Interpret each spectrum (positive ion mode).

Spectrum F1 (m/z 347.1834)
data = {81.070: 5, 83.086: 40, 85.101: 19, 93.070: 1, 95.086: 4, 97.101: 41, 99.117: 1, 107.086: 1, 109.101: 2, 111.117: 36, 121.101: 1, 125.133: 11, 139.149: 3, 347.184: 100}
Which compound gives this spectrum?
Ion formula probably C18H28NaO5+. Another ion of the same compound would help confirm this. RT = 10.5 min.
Fragment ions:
- m/z 81.070 C6H9+
- m/z 83.086 C6H11+
- m/z 85.101 C6H13+
- m/z 95.086 C7H11+
- m/z 97.101 C7H13+
- m/z 109.101 C8H13+
- m/z 111.117 C8H15+
- m/z 125.133 C9H17+
- m/z 139.149 C10H19+
- m/z 347.184 C18H28NaO5+ (precursor)

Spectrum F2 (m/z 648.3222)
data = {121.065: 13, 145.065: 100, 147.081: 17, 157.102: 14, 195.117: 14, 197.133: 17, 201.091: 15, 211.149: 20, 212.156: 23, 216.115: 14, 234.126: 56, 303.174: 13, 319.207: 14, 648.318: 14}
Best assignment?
Small ions: 157.102 C12H13+, 121.065 C8H9O+. No confident formula. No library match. RT = 11.5 min

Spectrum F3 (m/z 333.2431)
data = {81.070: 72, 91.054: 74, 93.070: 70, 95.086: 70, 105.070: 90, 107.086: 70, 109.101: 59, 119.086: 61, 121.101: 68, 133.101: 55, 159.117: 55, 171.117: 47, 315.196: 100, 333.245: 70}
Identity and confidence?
Composition C21H33O3+; not identified further. RT = 9.8 min.
Fragment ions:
- m/z 81.070 C6H9+
- m/z 91.054 C7H7+
- m/z 93.070 C7H9+
- m/z 95.086 C7H11+
- m/z 105.070 C8H9+
- m/z 107.086 C8H11+
- m/z 109.101 C8H13+
- m/z 119.086 C9H11+
- m/z 121.101 C9H13+
- m/z 159.117 C12H15+
- m/z 171.117 C13H15+
- m/z 333.245 C21H33O3+ (precursor)

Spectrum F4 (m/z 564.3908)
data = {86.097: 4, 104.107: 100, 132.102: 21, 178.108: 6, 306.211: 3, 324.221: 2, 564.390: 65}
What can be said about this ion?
Ion formula probably C32H54NO7+. Another ion of the same compound would help confirm this. RT = 10.3 min.
Fragment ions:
- m/z 86.097 C5H12N+
- m/z 104.107 C5H14NO+
- m/z 132.102 C6H14NO2+
- m/z 178.108 C7H16NO4+
- m/z 564.390 C32H54NO7+ (precursor)

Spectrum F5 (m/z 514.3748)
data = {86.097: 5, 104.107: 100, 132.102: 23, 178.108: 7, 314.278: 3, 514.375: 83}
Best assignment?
Tentatively LDGCC 18:2, CCCCCC=CCC=CCCCCCCCC(=O)OCC(O)COC(OCC[N+](C)(C)C)C(=O)[O-] or a related isomer (C28H51NO7, [M+H]+). Class: Fatty Acyls. RT = 10.2 min.
Fragment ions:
- m/z 86.097 C5H12N+
- m/z 104.107 C5H14NO+
- m/z 132.102 C6H14NO2+
- m/z 178.108 C7H16NO4+
- m/z 514.375 C28H52NO7+ (precursor)
Structure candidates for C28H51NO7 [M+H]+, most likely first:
- LDGCC 18:2, CCCCCC=CCC=CCCCCCCCC(=O)OCC(O)COC(OCC[N+](C)(C)C)C(=O)[O-] 53%
- not listed 47%

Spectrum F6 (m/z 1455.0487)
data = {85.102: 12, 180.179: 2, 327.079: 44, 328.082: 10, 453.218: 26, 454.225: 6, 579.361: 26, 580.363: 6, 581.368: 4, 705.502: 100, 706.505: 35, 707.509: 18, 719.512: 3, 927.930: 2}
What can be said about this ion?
Ion formula probably C92H146NO8P2+. Another ion of the same compound would help confirm this. Much of the strong signal is not assigned to this ion. RT = 12.9 min

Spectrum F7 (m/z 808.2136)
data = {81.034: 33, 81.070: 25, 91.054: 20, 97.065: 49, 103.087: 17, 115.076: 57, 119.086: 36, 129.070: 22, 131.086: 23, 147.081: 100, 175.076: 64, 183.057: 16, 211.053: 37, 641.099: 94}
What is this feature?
Small ions: 131.086 C10H11+, 129.070 C10H9+, 119.086 C9H11+, 115.076 C6H11O2+, 103.087 C4H11N2O+, 97.065 C6H9O+, 91.054 C7H7+, 81.070 C6H9+, 81.034 C5H5O+. No confident formula. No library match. RT = 11.4 min

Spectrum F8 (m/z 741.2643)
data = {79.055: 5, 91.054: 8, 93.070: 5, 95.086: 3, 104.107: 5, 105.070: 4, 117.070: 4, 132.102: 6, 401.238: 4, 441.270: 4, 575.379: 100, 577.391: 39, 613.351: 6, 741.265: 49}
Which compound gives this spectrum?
Small ions: 132.102 C6H14NO2+, 104.107 C5H14NO+, 93.070 C7H9+, 91.054 C7H7+, 79.055 C6H7+. No confident formula. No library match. RT = 12.8 min

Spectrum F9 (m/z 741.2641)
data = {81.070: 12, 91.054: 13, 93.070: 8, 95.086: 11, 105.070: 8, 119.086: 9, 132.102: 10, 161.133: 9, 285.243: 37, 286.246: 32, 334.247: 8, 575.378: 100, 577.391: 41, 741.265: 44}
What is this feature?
Small ions: 161.133 C12H17+, 132.102 C6H14NO2+, 119.086 C9H11+, 105.070 C8H9+, 95.086 C7H11+, 93.070 C7H9+, 91.054 C7H7+, 81.070 C6H9+. No confident formula. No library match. RT = 12.3 min

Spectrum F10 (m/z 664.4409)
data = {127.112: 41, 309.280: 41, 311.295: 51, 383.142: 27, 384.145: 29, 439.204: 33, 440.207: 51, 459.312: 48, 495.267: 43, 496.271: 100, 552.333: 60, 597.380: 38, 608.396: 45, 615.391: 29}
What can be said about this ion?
Small ions: 127.112 C8H15O+. No confident formula. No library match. RT = 11.0 min

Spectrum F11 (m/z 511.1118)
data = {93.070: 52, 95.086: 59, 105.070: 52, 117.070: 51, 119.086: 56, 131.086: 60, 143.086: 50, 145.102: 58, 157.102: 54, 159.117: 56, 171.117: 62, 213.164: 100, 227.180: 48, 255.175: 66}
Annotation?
Small ions: 171.117 C13H15+, 159.117 C12H15+, 157.102 C12H13+, 145.102 C11H13+, 143.086 C11H11+, 131.086 C10H11+, 119.086 C9H11+, 117.070 C9H9+, 105.070 C8H9+, 95.086 C7H11+, 93.070 C7H9+. No confident formula. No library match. RT = 9.6 min

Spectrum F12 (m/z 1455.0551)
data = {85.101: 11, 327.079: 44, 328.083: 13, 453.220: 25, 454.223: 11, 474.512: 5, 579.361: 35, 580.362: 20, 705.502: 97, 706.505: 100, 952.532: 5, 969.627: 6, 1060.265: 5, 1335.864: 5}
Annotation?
Ion formula probably C92H146NO8P2+. Another ion of the same compound would help confirm this. Much of the strong signal is not assigned to this ion. RT = 12.2 min

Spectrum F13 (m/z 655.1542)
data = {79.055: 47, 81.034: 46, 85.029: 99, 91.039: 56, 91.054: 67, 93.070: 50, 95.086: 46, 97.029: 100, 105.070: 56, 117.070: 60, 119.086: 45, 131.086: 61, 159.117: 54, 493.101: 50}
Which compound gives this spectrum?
Mass differences fit C6H10O5 to 493.101. Small ions: 159.117 C12H15+, 131.086 C10H11+, 119.086 C9H11+, 117.070 C9H9+, 105.070 C8H9+, 97.029 C5H5O2+, 95.086 C7H11+, 93.070 C7H9+, 91.054 C7H7+, 91.039 C3H7O3+, 85.029 C4H5O2+, 81.034 C5H5O+, 79.055 C6H7+. No confident formula. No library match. RT = 9.6 min

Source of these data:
Source given for the study: environmental samples
Acquired on: Q Exactive
Material: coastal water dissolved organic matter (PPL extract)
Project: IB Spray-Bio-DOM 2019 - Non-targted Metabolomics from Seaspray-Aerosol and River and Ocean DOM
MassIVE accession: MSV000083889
